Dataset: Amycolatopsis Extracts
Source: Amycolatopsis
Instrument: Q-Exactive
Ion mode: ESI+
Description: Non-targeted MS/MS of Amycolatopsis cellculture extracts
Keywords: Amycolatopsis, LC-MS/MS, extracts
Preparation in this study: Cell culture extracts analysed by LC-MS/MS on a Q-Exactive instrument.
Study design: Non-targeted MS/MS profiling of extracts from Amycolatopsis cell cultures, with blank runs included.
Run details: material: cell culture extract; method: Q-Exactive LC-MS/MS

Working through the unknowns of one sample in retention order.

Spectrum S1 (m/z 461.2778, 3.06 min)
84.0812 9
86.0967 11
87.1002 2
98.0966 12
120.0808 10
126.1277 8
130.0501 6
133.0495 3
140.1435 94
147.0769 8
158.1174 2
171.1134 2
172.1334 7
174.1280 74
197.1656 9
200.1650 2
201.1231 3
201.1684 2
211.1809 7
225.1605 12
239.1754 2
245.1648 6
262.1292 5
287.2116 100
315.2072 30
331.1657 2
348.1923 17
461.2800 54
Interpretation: Low-mass fragments fit 174.1280 C12H16N+, 140.1435 C9H18N+, 130.0501 C5H8NO3+, 126.1277 C8H16N+, 120.0808 C8H10N+, 98.0966 C6H12N+, 86.0967 C5H12N+, 84.0812 C5H10N+. No confident formula. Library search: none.

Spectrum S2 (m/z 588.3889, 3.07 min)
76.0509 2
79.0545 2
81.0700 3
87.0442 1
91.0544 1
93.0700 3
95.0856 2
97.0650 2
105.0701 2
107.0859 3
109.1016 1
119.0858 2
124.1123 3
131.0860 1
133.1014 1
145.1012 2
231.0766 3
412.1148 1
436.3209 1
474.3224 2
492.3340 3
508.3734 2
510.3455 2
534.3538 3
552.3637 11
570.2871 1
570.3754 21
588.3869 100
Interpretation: Ion formula probably C32H55NNaO7+.
Peak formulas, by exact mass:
  588.3869 C32H55NNaO7+ (precursor)
  570.3754 C32H53NNaO6+ (H2O lost)
  510.3455 C28H48NO7+ (C4H7Na lost)
  492.3340 C28H46NO6+ (C4H9NaO lost)
  474.3224 C28H44NO5+
  145.1012 C11H13+
  133.1014 C10H13+
  131.0860 C10H11+
  124.1123 C8H14N+
  119.0858 C9H11+
  109.1016 C8H13+
  107.0859 C8H11+
  105.0701 C8H9+
  97.0650 C6H9O+
  95.0856 C7H11+
  93.0700 C7H9+
  91.0544 C7H7+
  81.0700 C6H9+
  79.0545 C6H7+

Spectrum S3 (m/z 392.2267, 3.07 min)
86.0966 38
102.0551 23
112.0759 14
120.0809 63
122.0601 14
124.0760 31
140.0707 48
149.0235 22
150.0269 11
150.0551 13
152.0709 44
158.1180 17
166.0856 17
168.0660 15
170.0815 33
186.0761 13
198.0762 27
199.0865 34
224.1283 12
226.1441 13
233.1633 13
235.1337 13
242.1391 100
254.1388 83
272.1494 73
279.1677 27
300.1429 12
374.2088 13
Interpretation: Low-mass fragments fit 170.0815 C8H12NO3+, 168.0660 C8H10NO3+, 158.1180 C8H16NO2+, 152.0709 C8H10NO2+, 124.0760 C7H10NO+, 120.0809 C8H10N+, 112.0759 C6H10NO+, 102.0551 C4H8NO2+, 86.0966 C5H12N+. Possible markers: 120.0809 (phenylalanine immonium), 86.0966 (leucine or isoleucine immonium). No confident formula. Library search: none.
